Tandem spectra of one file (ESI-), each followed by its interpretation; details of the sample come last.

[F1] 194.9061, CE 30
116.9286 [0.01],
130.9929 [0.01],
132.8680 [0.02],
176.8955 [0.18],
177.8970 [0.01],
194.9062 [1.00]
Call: Likely inorganic or metal-containing ion. Estimated probability 0.80. Eluted at 5.7 min.

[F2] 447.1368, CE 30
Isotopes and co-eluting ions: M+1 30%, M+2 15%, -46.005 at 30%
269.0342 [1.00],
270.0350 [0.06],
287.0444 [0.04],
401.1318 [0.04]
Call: Formula candidates: C16H23N4O11-, score 0.11. Eluted at 5.7 min.

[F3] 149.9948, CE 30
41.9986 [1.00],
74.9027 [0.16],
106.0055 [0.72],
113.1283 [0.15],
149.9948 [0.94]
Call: Losses from the precursor: CO2 to 106.0055. Best ion formula, uncertain: C5N3O3-. Eluted at 5.8 min.

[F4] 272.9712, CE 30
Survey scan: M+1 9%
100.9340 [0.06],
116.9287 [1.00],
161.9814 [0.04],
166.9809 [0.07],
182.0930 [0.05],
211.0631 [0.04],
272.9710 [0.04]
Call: Likely inorganic or metal-containing ion. Estimated probability 0.80. Eluted at 5.7 min.

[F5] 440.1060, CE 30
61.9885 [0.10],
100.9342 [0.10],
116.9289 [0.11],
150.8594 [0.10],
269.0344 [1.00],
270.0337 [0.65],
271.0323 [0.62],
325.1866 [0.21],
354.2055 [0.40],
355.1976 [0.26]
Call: Formula candidates: C19H23ClN3O5S-, score 0.08. Eluted at 5.7 min.

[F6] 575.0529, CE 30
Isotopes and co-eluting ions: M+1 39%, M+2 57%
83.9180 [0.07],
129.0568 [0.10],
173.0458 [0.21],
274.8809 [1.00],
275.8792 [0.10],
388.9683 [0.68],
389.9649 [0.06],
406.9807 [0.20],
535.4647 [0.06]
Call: Likely inorganic or metal-containing ion. Estimated probability 0.80. Eluted at 5.7 min.

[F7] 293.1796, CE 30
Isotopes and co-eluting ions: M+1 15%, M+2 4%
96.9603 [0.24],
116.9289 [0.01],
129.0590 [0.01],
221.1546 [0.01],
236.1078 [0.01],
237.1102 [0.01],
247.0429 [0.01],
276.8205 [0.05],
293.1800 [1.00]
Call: [M-H]- of C14H30O4S; a weak lead is Myristyl sulfate, CCCCCCCCCCCCCCOS(=O)(=O)O or something close to it. Likely class: Organic sulfuric acids and derivatives. This scan alone may not settle the call. Estimated probability 0.63. Eluted at 5.7 min.
Ranked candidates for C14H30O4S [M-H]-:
- 0.63 Myristyl sulfate, CCCCCCCCCCCCCCOS(=O)(=O)O
- 0.37 not listed

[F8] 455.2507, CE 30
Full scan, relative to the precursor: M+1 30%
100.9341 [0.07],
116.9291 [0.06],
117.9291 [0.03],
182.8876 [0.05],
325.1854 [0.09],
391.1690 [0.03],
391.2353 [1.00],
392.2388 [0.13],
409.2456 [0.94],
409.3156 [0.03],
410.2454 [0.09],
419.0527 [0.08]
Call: Losses from the precursor: CH2O2 to 409.2456, CH2O2 + H2O to 391.2353. Eluted at 5.7 min.

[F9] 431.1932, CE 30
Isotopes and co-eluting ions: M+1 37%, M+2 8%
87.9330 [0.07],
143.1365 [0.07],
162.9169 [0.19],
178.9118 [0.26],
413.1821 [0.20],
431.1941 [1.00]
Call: Losses from the precursor: H2O to 413.1821. Best ion formula, uncertain: C20H31O10-. This scan alone may not settle the call. Eluted at 5.7 min.

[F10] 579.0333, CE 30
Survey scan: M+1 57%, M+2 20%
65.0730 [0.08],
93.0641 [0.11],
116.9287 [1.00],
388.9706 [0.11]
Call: Likely inorganic or metal-containing ion. Estimated probability 0.65. Eluted at 5.8 min.

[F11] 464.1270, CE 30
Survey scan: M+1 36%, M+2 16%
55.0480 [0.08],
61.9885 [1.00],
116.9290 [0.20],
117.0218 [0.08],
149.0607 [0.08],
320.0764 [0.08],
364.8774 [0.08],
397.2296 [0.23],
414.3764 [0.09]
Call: Formula candidates: C14H26NO16-, score 0.24. Eluted at 5.8 min.

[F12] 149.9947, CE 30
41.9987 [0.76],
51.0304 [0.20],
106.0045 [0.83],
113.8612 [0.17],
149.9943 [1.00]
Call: Losses from the precursor: CO2 to 106.0045. Best ion formula, uncertain: C5N3O3-. Eluted at 5.7 min.

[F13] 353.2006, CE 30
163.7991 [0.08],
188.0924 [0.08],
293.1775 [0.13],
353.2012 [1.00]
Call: Best ion formula, uncertain: C16H33O6S-. This scan alone may not settle the call. Eluted at 5.7 min.

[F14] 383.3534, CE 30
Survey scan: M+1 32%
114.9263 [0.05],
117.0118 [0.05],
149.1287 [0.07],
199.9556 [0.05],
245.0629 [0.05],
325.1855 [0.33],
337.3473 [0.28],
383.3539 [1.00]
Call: Losses from the precursor: CH2O2 to 337.3473. Best ion formula, uncertain: C24H47O3-. Eluted at 5.7 min.

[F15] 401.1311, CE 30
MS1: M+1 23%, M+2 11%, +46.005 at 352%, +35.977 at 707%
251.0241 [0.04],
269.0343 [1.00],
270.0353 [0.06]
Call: Formula candidates: C17H26N2O5PS-, score 0.75. If right, neutral C17H27N2O5PS, [M-H]-. Eluted at 5.7 min.

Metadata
Instrument: Thermo Orbitrap Exploris 120
Material: sterilized milk culture
Method: negative ion mode
Treatment: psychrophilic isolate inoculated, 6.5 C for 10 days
Strain: isolate B61
Group: psychrophile
Run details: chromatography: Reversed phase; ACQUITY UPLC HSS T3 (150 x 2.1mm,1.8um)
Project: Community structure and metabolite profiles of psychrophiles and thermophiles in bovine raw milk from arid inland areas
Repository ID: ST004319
